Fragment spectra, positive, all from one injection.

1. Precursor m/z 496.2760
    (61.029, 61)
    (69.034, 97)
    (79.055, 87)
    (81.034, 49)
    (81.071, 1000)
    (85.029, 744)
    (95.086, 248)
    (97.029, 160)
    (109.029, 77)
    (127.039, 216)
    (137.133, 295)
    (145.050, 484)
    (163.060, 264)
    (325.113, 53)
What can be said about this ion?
[M+NH4]+ of C22H38O11; a weak lead is Jasminoside N, CC(C)=CCCC(C)=CCOC1OC(COC2OC(CO)C(O)C(O)C2O)C(O)C(O)C1O or something close to it. Energy setting: 27.5.
Chance of each structure for C22H38O11 [M+NH4]+: Jasminoside N, CC(C)=CCCC(C)=CCOC1OC(COC2OC(CO)C(O)C(O)C2O)C(O)C(O)C1O (12%); C=CC(C)(CCC=C(C)C)OC1OC(CO)C(OC2OC(CO)C(O)C(O)C2O)C(O)C1O (9%); CC(C)=CCCC(C)=CCOC1OC(CO)C(OC2OC(CO)C(O)C(O)C2O)C(O)C1O (6%); C=CC(C)(CCC=C(C)C)OC1OC(COC2OC(CO)C(O)C(O)C2O)C(O)C(O)C1O (in silico) (3%); something else (70%)
Annotated peaks: m/z 325.113 C12H21O10+ loss of C10H21NO; m/z 163.060 C6H11O5+; m/z 145.050 C6H9O4+; m/z 137.133 C10H17+; m/z 127.039 C6H7O3+; m/z 109.029 C6H5O2+; m/z 97.029 C5H5O2+; m/z 95.086 C7H11+; m/z 85.029 C4H5O2+; m/z 81.071 C6H9+; m/z 81.034 C5H5O+; m/z 79.055 C6H7+; m/z 69.034 C4H5O+; m/z 61.029 C2H5O2+

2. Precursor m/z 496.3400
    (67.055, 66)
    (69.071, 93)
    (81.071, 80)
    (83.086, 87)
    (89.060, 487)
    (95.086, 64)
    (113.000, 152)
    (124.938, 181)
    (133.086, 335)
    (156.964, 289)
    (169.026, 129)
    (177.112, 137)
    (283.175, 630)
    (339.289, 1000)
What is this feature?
Best ion formula, uncertain: C24H51NO7P+. Energy setting: 27.5.
Annotated peaks: m/z 339.289 C21H39O3+ loss of C3H12NO4P; m/z 169.026 C4H10O5P+; m/z 113.000 CH6O4P+; m/z 95.086 C7H11+; m/z 83.086 C6H11+; m/z 81.071 C6H9+; m/z 69.071 C5H9+; m/z 67.055 C5H7+

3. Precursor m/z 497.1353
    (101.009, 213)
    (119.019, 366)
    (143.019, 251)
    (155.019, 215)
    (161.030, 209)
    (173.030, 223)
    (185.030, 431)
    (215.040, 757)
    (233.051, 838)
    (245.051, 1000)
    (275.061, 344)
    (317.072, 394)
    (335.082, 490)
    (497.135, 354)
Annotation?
Precursor loses C6H10O5 to 335.082, C6H12O6 to 317.072, C12H20O10 to 173.030. Ranked ion formulas (unconfirmed): C23H26N2NaO7S+ 0.11. Energy setting: 27.5.

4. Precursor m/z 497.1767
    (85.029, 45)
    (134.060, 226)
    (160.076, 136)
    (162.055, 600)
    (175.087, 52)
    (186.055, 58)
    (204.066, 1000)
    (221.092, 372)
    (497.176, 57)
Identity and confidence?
Ranked ion formulas (unconfirmed): C22H29N2O11+ 0.90. If C22H29N2O11+: fragment formulas: 221.092 C11H13N2O3+, 204.066 C11H10NO3+, 186.055 C11H8NO2+, 175.087 C10H11N2O+, 162.055 C9H8NO2+, 160.076 C10H10NO+, 134.060 C8H8NO+, 85.029 C4H5O2+. Energy setting: 27.5.

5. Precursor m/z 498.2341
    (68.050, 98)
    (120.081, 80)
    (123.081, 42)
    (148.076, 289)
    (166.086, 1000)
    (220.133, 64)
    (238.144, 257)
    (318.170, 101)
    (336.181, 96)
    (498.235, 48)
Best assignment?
Best ion formula, uncertain: C24H36NO10+. Energy setting: 27.5.
Annotated peaks: m/z 498.235 precursor; m/z 336.181 C18H26NO5+ loss of C6H10O5; m/z 318.170 C18H24NO4+ loss of C6H12O6; m/z 238.144 C13H20NO3+; m/z 220.133 C13H18NO2+; m/z 166.086 C9H12NO2+; m/z 148.076 C9H10NO+; m/z 123.081 C8H11O+; m/z 120.081 C8H10N+; m/z 68.050 C4H6N+

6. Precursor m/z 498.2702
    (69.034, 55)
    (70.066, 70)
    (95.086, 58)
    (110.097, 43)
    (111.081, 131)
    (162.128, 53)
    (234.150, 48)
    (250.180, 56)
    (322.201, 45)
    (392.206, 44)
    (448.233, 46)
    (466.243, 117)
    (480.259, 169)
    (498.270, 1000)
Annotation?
Best ion formula, uncertain: C25H40NO9+. Energy setting: 27.5.
Annotated peaks: m/z 498.270 precursor; m/z 480.259 C25H38NO8+ loss of H2O; m/z 466.243 C24H36NO8+ loss of CH4O; m/z 448.233 C24H34NO7+ loss of CH6O2; m/z 392.206 C21H30NO6+ loss of C4H10O3; m/z 322.201 C18H28NO4+ loss of C7H12O5; m/z 250.180 C15H24NO2+; m/z 234.150 C14H20NO2+; m/z 162.128 C11H16N+; m/z 111.081 C7H11O+; m/z 110.097 C7H12N+; m/z 95.086 C7H11+; m/z 70.066 C4H8N+; m/z 69.034 C4H5O+

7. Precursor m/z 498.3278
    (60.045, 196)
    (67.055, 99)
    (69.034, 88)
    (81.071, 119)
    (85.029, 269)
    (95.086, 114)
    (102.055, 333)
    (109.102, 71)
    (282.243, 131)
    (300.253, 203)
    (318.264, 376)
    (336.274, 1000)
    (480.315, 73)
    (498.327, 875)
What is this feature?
Precursor loses C6H10O5 to 336.274, C6H12O6 to 318.264. Ranked ion formulas (unconfirmed): C23H48NO10+ 0.87. If C23H48NO10+: fragment formulas: 480.315 C23H46NO9+, 336.274 C17H38NO5+, 318.264 C17H36NO4+, 300.253 C17H34NO3+, 109.102 C8H13+, 102.055 C4H8NO2+, 95.086 C7H11+, 85.029 C4H5O2+, 81.071 C6H9+, 69.034 C4H5O+, 67.055 C5H7+, 60.045 C2H6NO+. Energy setting: 27.5.

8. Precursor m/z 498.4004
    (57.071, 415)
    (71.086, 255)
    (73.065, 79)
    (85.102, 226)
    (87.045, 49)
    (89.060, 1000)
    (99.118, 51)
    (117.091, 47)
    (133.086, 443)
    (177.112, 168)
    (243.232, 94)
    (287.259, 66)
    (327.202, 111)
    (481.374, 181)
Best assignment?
[M+NH4]+ of C25H52O8; a weak lead is CCCCCCCCCCCOCCOCCOCCOCCOCCOCCOCCO or something close to it. Likely class: Organooxygen compounds. Energy setting: 27.5.
Chance of each structure for C25H52O8 [M+NH4]+: CCCCCCCCCCOCC(C)OCCOCCOCCOCCOCCOCCO (30%); CCCCCCCCCCCOCCOCCOCCOCCOCCOCCOCCO (12%); something else (58%)
Annotated peaks: m/z 481.374 C25H53O8+ loss of NH3; m/z 327.202 C14H31O8+ loss of C11H25N; m/z 243.232 C15H31O2+; m/z 177.112 C8H17O4+; m/z 133.086 C6H13O3+; m/z 117.091 C6H13O2+; m/z 99.118 C7H15+; m/z 89.060 C4H9O2+; m/z 87.045 C4H7O2+; m/z 85.102 C6H13+; m/z 73.065 C4H9O+; m/z 71.086 C5H11+; m/z 57.071 C4H9+

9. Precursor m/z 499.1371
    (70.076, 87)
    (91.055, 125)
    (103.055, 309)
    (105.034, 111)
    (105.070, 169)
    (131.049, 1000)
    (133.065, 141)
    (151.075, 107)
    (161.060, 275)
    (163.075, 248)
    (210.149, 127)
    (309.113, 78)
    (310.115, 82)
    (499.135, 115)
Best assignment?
Low-mass fragments fit 105.070 C8H9+, 103.055 C8H7+, 91.055 C7H7+. Energy setting: 27.5.

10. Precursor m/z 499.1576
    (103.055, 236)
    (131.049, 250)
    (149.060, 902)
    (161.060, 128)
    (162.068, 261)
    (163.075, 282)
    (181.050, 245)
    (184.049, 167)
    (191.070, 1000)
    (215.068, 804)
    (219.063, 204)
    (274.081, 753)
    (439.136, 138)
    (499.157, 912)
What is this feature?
Best ion formula, uncertain: C24H28NaO10+. Energy setting: 27.5.
Annotated peaks: m/z 499.157 precursor; m/z 439.136 C22H24NaO8+ loss of C2H4O2; m/z 274.081 C13H15NaO5+•; m/z 219.063 C10H12NaO4+; m/z 215.068 C11H12NaO3+; m/z 191.070 C11H11O3+; m/z 184.049 C10H9NaO2+•; m/z 181.050 C9H9O4+; m/z 163.075 C10H11O2+; m/z 162.068 C10H10O2+•; m/z 161.060 C10H9O2+; m/z 149.060 C9H9O2+; m/z 131.049 C9H7O+; m/z 103.055 C8H7+

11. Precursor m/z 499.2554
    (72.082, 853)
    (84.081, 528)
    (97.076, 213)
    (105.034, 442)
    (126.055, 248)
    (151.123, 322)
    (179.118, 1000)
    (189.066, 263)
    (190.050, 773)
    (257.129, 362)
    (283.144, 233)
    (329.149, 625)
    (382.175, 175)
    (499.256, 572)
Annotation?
Best ion formula, uncertain: C26H35N4O6+. Energy setting: 27.5.
Annotated peaks: m/z 499.256 precursor; m/z 382.175 C21H24N3O4+ loss of C5H11NO2; m/z 329.149 C18H21N2O4+ loss of C8H14N2O2; m/z 283.144 C17H19N2O2+; m/z 257.129 C15H17N2O2+; m/z 190.050 C10H8NO3+; m/z 189.066 C10H9N2O2+; m/z 179.118 C10H15N2O+; m/z 151.123 C9H15N2+; m/z 126.055 C6H8NO2+; m/z 105.034 C7H5O+; m/z 97.076 C5H9N2+; m/z 84.081 C5H10N+; m/z 72.082 C4H10N+

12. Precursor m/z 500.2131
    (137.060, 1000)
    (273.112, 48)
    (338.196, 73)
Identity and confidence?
[M+NH4]+ of C23H30O11; a weak lead is COc1cc(C(CO)C(O)c2ccc(OC3OC(CO)C(O)C(O)C3O)c(OC)c2)ccc1O or something close to it. Energy setting: 27.5.
Chance of each structure for C23H30O11 [M+NH4]+: Hovetrichoside A, COc1cc(C(CO)C(OC2OC(CO)C(O)C(O)C2O)c2ccc(O)c(OC)c2)ccc1O (12%); COc1cc(C(CO)C(O)c2ccc(OC3OC(CO)C(O)C(O)C3O)c(OC)c2)ccc1O (11%); something else (77%)
Annotated peaks: m/z 338.196 C18H28NO5+ loss of C5H6O6; m/z 273.112 C16H17O4+; m/z 137.060 C8H9O2+

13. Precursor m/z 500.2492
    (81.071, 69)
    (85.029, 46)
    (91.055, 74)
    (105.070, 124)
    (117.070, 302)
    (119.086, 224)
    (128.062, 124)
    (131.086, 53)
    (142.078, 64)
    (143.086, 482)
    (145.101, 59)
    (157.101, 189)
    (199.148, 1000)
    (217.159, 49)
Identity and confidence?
Best ion formula, uncertain: C24H38NO10+. Energy setting: 27.5.
Annotated peaks: m/z 217.159 C15H21O+; m/z 199.148 C15H19+; m/z 157.101 C12H13+; m/z 145.101 C11H13+; m/z 143.086 C11H11+; m/z 131.086 C10H11+; m/z 128.062 C10H8+•; m/z 119.086 C9H11+; m/z 117.070 C9H9+; m/z 105.070 C8H9+; m/z 91.055 C7H7+; m/z 85.029 C4H5O2+; m/z 81.071 C6H9+

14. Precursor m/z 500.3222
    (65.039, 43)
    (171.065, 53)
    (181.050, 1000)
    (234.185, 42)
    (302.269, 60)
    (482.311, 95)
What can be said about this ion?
Best ion formula, uncertain: C26H46NO8+. Energy setting: 27.5.
Annotated peaks: m/z 482.311 C26H44NO7+ loss of H2O; m/z 302.269 C17H36NO3+ loss of C9H10O5; m/z 234.185 C15H24NO+; m/z 181.050 C9H9O4+; m/z 171.065 C8H11O4+; m/z 65.039 C5H5+

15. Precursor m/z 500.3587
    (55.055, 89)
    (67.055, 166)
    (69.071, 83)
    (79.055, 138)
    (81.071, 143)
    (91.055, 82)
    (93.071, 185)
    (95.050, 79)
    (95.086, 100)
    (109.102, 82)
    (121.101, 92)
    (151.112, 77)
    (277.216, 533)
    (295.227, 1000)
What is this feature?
Best ion formula, uncertain: C27H50NO7+. This spectrum alone may not be enough to confirm it. Energy setting: 27.5.
Annotated peaks: m/z 295.227 C18H31O3+; m/z 277.216 C18H29O2+; m/z 151.112 C10H15O+; m/z 121.101 C9H13+; m/z 109.102 C8H13+; m/z 95.086 C7H11+; m/z 95.050 C6H7O+; m/z 93.071 C7H9+; m/z 91.055 C7H7+; m/z 81.071 C6H9+; m/z 79.055 C6H7+; m/z 69.071 C5H9+; m/z 67.055 C5H7+; m/z 55.055 C4H7+

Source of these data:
Study organism: Stemona japonica
MS platform: Q Exactive
Title: Reference metabolome of Stemona japonica, several tissues, redundant spectra removed
